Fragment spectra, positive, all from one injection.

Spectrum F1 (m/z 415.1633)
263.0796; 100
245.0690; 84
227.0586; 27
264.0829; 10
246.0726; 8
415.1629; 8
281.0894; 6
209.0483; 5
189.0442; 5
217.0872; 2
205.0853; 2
Best ion formula, uncertain: C19H27O10+. Possibly formed in the source. Much of the strong signal is not assigned to this ion. RT 211 s.

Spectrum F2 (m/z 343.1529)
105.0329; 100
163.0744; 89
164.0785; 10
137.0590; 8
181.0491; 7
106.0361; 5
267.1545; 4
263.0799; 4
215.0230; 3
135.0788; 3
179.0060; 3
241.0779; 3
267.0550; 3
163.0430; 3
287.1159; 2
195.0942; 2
Tentatively Di(propylene glycol) dibenzoate, CC(COCC(C)OC(=O)c1ccccc1)OC(=O)c1ccccc1 (C20H22O5, [M+H]+). Class: Benzene and substituted derivatives. Estimated probability 0.59. RT 215 s.
Peak assignments: 105.0329: C7H5O+; 137.0590: C8H9O2+; 163.0744: C10H11O2+ (loss of C10H12O3); 181.0491: C9H9O4+ (loss of C11H14O)
Candidates for C20H22O5 [M+H]+, with the chance of each: Di(propylene glycol) dibenzoate, CC(COCC(C)OC(=O)c1ccccc1)OC(=O)c1ccccc1 (59%); 2-(2-benzoyloxypropoxy)propyl benzoate, CC(COC(=O)c1ccccc1)OCC(C)OC(=O)c1ccccc1 (11%); 3-(3-benzoyloxypropoxy)propyl benzoate, O=C(OCCCOCCCOC(=O)c1ccccc1)c1ccccc1 (10%); 2-(1-benzoyloxypropan-2-yloxy)propyl benzoate, CC(COC(=O)c1ccccc1)OC(C)COC(=O)c1ccccc1 (9%); none of these (11%)

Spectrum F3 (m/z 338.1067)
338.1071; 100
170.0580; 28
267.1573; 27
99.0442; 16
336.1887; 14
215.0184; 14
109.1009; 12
Tentatively Diethylene glycol dibenzoate, O=C(OCCOCCOC(=O)c1ccccc1)c1ccccc1 (C18H18O5, [M+Na]+). What was isolated is the M+1 isotope of that ion. Estimated probability 0.57. RT 219 s.

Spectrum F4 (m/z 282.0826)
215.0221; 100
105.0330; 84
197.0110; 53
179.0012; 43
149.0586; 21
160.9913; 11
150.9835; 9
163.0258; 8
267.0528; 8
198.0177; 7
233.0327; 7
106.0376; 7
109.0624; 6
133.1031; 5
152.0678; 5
Likely metal adduct ion. Estimated probability 0.51. RT 221 s.

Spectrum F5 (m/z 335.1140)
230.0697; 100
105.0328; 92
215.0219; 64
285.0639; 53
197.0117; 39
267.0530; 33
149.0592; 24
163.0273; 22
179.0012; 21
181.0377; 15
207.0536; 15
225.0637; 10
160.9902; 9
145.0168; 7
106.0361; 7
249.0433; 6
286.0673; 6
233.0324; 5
Likely metal adduct ion. Estimated probability 0.66. RT 224 s.

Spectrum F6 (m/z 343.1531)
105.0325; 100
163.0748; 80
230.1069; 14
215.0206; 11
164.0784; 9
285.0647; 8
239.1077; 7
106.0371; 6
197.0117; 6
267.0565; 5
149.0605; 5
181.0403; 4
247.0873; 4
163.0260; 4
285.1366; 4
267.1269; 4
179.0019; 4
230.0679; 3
[M+H]+ of C20H22O5; a weak lead is Di(propylene glycol) dibenzoate, CC(COCC(C)OC(=O)c1ccccc1)OC(=O)c1ccccc1 or something close to it. Estimated probability 0.64. RT 228 s.
Peak assignments: 105.0325: C7H5O+; 149.0605: C9H9O2+ (loss of C11H14O3); 163.0748: C10H11O2+ (loss of C10H12O3); 239.1077: C16H15O2+ (loss of C4H8O3)
Candidates for C20H22O5 [M+H]+, with the chance of each: Di(propylene glycol) dibenzoate, CC(COCC(C)OC(=O)c1ccccc1)OC(=O)c1ccccc1 (44%); 3-(3-benzoyloxypropoxy)propyl benzoate, O=C(OCCCOCCCOC(=O)c1ccccc1)c1ccccc1 (14%); 2-(2-benzoyloxypropoxy)propyl benzoate, CC(COC(=O)c1ccccc1)OCC(C)OC(=O)c1ccccc1 (13%); 3-(2-benzoyloxypropoxy)propyl benzoate, CC(COCCCOC(=O)c1ccccc1)OC(=O)c1ccccc1 (13%); none of these (16%)

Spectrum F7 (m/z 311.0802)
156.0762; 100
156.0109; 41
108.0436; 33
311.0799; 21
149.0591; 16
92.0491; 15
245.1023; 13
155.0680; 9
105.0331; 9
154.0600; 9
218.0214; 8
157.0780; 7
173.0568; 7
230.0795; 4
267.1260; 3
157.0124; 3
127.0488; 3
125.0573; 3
Likely Sulfadimethoxine, COc1cc(NS(=O)(=O)c2ccc(N)cc2)nc(OC)n1 (C12H14N4O4S, [M+H]+). Class: Benzene and substituted derivatives. Estimated probability 0.78. RT 230 s.
Peak assignments: 92.0491: C6H6N+; 105.0331: C7H5O+; 108.0436: C6H6NO+; 149.0591: C9H9O2+ (loss of C3H6N4O2S); 154.0600: C6H8N3O2+ (loss of C6H7NO2S); 156.0109: C6H6NO2S+ (loss of C6H9N3O2); 156.0762: C6H10N3O2+ (loss of C6H5NO2S); 173.0568: C6H9N2O4+ (loss of C6H6N2S); 245.1023: C12H13N4O2+ (loss of H2O2S); 311.0799: precursor
Candidates for C12H14N4O4S [M+H]+, with the chance of each: Sulfadimethoxine, COc1cc(NS(=O)(=O)c2ccc(N)cc2)nc(OC)n1 (78%); sulphamoprine, COc1cc(OC)nc(NS(=O)(=O)c2ccc(N)cc2)n1 (9%); Sulfadoxine, COc1ncnc(NS(=O)(=O)c2ccc(N)cc2)c1OC (5%); none of these (8%)

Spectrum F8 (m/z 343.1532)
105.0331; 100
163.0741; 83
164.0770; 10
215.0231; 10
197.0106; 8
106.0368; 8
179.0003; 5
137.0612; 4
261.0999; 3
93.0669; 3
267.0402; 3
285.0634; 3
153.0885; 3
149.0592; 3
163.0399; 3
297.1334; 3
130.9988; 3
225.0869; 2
Ion C20H23O5+, likely [M+H]+ of C20H22O5; structure open. This scan alone may not settle the call. Estimated probability 0.90. RT 231 s.
Peak assignments: 105.0331: C7H5O+; 163.0741: C10H11O2+ (loss of C10H12O3)
Candidates for C20H22O5 [M+H]+, with the chance of each: Di(propylene glycol) dibenzoate, CC(COCC(C)OC(=O)c1ccccc1)OC(=O)c1ccccc1 (20%); 3-(3-benzoyloxypropoxy)propyl benzoate, O=C(OCCCOCCCOC(=O)c1ccccc1)c1ccccc1 (7%); none of these (73%)

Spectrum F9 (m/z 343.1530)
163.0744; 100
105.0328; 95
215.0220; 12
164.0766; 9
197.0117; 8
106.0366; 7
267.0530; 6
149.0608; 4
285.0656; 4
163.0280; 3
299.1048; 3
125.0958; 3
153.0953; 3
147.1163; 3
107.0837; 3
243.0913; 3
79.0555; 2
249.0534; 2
Tentatively Di(propylene glycol) dibenzoate, CC(COCC(C)OC(=O)c1ccccc1)OC(=O)c1ccccc1 (C20H22O5, [M+H]+). Class: Benzene and substituted derivatives. Estimated probability 0.59. RT 233 s.
Peak assignments: 105.0328: C7H5O+; 149.0608: C9H9O2+ (loss of C11H14O3); 163.0744: C10H11O2+ (loss of C10H12O3)
Candidates for C20H22O5 [M+H]+, with the chance of each: Di(propylene glycol) dibenzoate, CC(COCC(C)OC(=O)c1ccccc1)OC(=O)c1ccccc1 (59%); 2-(2-benzoyloxypropoxy)propyl benzoate, CC(COC(=O)c1ccccc1)OCC(C)OC(=O)c1ccccc1 (11%); 3-(3-benzoyloxypropoxy)propyl benzoate, O=C(OCCCOCCCOC(=O)c1ccccc1)c1ccccc1 (10%); 2-(1-benzoyloxypropan-2-yloxy)propyl benzoate, CC(COC(=O)c1ccccc1)OC(C)COC(=O)c1ccccc1 (9%); none of these (11%)

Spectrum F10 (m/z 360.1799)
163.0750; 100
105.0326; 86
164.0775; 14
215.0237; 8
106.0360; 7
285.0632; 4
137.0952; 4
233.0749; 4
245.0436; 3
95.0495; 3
Tentatively Di(propylene glycol) dibenzoate, CC(COCC(C)OC(=O)c1ccccc1)OC(=O)c1ccccc1 (C20H22O5, [M+NH4]+). Class: Benzene and substituted derivatives. Estimated probability 0.62. RT 238 s.
Peak assignments: 105.0326: C7H5O+; 137.0952: C9H13O+; 163.0750: C10H11O2+ (loss of C10H15NO3)
Candidates for C20H22O5 [M+NH4]+, with the chance of each: Di(propylene glycol) dibenzoate, CC(COCC(C)OC(=O)c1ccccc1)OC(=O)c1ccccc1 (62%); 2-(2-benzoyloxypropoxy)propyl benzoate, CC(COC(=O)c1ccccc1)OCC(C)OC(=O)c1ccccc1 (14%); 2-(1-benzoyloxypropan-2-yloxy)propyl benzoate, CC(COC(=O)c1ccccc1)OC(C)COC(=O)c1ccccc1 (6%); 3-(3-benzoyloxypropoxy)propyl benzoate, O=C(OCCCOCCCOC(=O)c1ccccc1)c1ccccc1 (4%); none of these (14%)

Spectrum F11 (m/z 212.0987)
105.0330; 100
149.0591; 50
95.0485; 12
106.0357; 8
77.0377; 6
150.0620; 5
Tentatively 2-(2-Hydroxyethoxy)ethyl benzoate, O=C(OCCOCCO)c1ccccc1 (C11H14O4, [M+H]+). Class: Benzene and substituted derivatives. What was isolated is the M+1 isotope of that ion. Estimated probability 0.63. RT 239 s.

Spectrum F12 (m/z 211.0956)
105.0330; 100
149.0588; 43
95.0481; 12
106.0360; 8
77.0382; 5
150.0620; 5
Likely 2-(2-Hydroxyethoxy)ethyl benzoate, O=C(OCCOCCO)c1ccccc1 (C11H14O4, [M+H]+). Class: Benzene and substituted derivatives. Estimated probability 0.75. RT 252 s.
Peak assignments: 77.0382: C6H5+ phenyl; 95.0481: C6H7O+ (loss of C5H8O3); 105.0330: C7H5O+ benzoyl; 149.0588: C9H9O2+ (loss of C2H6O2)
Candidates for C11H14O4 [M+H]+, with the chance of each: 2-(2-Hydroxyethoxy)ethyl benzoate, O=C(OCCOCCO)c1ccccc1 (75%); none of these (25%)

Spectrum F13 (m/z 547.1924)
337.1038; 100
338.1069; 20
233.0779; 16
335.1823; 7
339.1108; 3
Tentative formulas, best first: C26H31N2O11+, score 0.10. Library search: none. RT 256 s.

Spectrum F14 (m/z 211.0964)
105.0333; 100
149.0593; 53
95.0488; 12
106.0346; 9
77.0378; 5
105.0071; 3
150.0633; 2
Likely 2-(2-Hydroxyethoxy)ethyl benzoate, O=C(OCCOCCO)c1ccccc1 (C11H14O4, [M+H]+). Class: Benzene and substituted derivatives. Estimated probability 0.75. RT 258 s.
Peak assignments: 77.0378: C6H5+ phenyl; 95.0488: C6H7O+ (loss of C5H8O3); 105.0333: C7H5O+ benzoyl; 149.0593: C9H9O2+ (loss of C2H6O2)
Candidates for C11H14O4 [M+H]+, with the chance of each: 2-(2-Hydroxyethoxy)ethyl benzoate, O=C(OCCOCCO)c1ccccc1 (75%); none of these (25%)

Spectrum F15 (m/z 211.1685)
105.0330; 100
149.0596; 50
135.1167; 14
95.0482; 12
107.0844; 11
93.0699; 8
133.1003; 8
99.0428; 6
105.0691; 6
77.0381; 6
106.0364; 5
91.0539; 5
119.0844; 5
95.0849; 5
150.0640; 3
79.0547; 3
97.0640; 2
Composition C13H23O2+; not identified further. RT 263 s.

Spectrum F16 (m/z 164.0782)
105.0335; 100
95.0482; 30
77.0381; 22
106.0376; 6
Composition C10H11O2+; not identified further. What was isolated is the M+1 isotope of that ion. Estimated probability 0.91. RT 266 s.

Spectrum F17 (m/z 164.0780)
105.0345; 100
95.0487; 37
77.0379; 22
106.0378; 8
Best ion formula, uncertain: C10H11O2+. What was isolated is the M+1 isotope of that ion. Estimated probability 0.88. RT 268 s.

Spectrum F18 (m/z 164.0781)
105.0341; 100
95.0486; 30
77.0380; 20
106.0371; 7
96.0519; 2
Composition C10H11O2+; not identified further. What was isolated is the M+1 isotope of that ion. Estimated probability 0.97. RT 271 s.

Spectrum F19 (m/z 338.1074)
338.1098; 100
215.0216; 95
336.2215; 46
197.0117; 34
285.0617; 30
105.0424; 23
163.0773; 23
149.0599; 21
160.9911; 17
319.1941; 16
Best ion formula, uncertain: C18H18NaO5+. What was isolated is the M+1 isotope of that ion. RT 284 s.

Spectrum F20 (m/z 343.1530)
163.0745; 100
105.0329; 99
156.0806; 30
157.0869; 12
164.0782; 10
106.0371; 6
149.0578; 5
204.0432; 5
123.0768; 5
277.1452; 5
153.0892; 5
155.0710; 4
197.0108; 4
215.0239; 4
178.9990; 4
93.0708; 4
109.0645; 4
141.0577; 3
Ion C20H23O5+, likely [M+H]+ of C20H22O5; structure open. Estimated probability 0.79. RT 295 s.
Peak assignments: 105.0329: C7H5O+; 155.0710: C8H11O3+ (loss of C12H12O2); 163.0745: C10H11O2+ (loss of C10H12O3); 277.1452: C16H21O4+ (loss of C4H2O)
Candidates for C20H22O5 [M+H]+, with the chance of each: Di(propylene glycol) dibenzoate, CC(COCC(C)OC(=O)c1ccccc1)OC(=O)c1ccccc1 (30%); 2-(2-benzoyloxypropoxy)propyl benzoate, CC(COC(=O)c1ccccc1)OCC(C)OC(=O)c1ccccc1 (16%); 3-(3-benzoyloxypropoxy)propyl benzoate, O=C(OCCCOCCCOC(=O)c1ccccc1)c1ccccc1 (12%); 2-(1-benzoyloxypropan-2-yloxy)propyl benzoate, CC(COC(=O)c1ccccc1)OC(C)COC(=O)c1ccccc1 (8%); none of these (34%)

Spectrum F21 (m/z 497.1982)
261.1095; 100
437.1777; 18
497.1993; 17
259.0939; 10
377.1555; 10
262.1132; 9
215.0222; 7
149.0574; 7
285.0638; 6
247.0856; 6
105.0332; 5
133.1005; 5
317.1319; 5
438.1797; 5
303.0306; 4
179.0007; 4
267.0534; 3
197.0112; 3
Best ion formula, uncertain: C22H34NaO11+. This scan alone may not settle the call. Estimated probability 0.73. RT 298 s.
Peak assignments: 149.0574: C7H10NaO2+; 261.1095: C13H18NaO4+; 285.0638: C12H13O8+; 303.0306: C9H12NaO10+ (loss of C13H22O); 377.1555: C18H26NaO7+ (loss of C4H8O4); 437.1777: C20H30NaO9+ (loss of C2H4O2); 497.1993: precursor

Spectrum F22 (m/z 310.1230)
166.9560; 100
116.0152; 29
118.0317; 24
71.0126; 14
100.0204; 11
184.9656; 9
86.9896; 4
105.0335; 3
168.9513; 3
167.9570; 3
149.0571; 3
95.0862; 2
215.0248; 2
Best ion formula, uncertain: C12H25NO4PS+. Estimated probability 0.67. RT 302 s.
Peak assignments: 86.9896: C3H3OS+; 100.0204: C4H6NS+; 118.0317: C4H8NOS+ (loss of C8H17O3P); 166.9560: C3H4O4PS+ (loss of C9H21N)
Candidates for C12H24NO4PS [M+H]+, with the chance of each: CCCCOP(=O)(OCCCC)SC=CC(=O)NC (in silico) (13%); none of these (87%)

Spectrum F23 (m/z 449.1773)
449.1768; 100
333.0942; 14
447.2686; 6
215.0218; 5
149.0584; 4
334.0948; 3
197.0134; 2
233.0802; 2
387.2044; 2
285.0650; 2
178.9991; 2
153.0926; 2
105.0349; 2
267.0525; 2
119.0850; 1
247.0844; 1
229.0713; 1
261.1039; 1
Best ion formula, uncertain: C21H30NaO9+. This scan alone may not settle the call. Estimated probability 0.72. RT 302 s.
Peak assignments: 105.0349: C7H5O+; 153.0926: C9H13O2+; 247.0844: C10H15O7+; 267.0525: C12H11O7+ (loss of C9H19NaO2); 333.0942: C15H18NaO7+ (loss of C6H12O2); 449.1768: precursor

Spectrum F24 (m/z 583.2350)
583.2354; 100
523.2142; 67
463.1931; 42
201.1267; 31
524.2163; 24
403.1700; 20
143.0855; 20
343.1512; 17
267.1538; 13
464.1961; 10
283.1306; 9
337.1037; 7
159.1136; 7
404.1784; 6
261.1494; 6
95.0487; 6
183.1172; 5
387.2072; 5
Ion C26H40NaO13+, likely [M+Na]+ of C26H40O13; structure open. Estimated probability 0.72. RT 303 s.
Peak assignments: 143.0855: C11H11+; 183.1172: C14H15+; 343.1512: C18H24NaO5+; 403.1700: C20H28NaO7+ (loss of C6H12O6); 523.2142: C24H36NaO11+ (loss of C2H4O2); 583.2354: precursor

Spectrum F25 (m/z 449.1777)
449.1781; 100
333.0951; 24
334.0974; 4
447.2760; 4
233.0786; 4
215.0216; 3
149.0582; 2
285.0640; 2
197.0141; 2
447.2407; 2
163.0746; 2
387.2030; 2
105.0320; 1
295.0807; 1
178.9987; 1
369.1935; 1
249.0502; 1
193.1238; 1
Best ion formula, uncertain: C21H30NaO9+. Estimated probability 0.73. RT 304 s.
Peak assignments: 193.1238: C12H17O2+; 215.0216: C8H7O7+; 285.0640: C12H13O8+ (loss of C9H17NaO); 333.0951: C15H18NaO7+ (loss of C6H12O2); 369.1935: C19H29O7+ (loss of C2HNaO2); 449.1781: precursor

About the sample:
Organism or sample type: Homo sapiens
Instrument: maXis
Preparation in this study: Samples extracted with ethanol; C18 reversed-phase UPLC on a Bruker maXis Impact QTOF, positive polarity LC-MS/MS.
Clinical group: healthy late preterm infant
Material: oral cavity swab
Method: C18 RP-UPLC maXis Impact positive mode
Keywords: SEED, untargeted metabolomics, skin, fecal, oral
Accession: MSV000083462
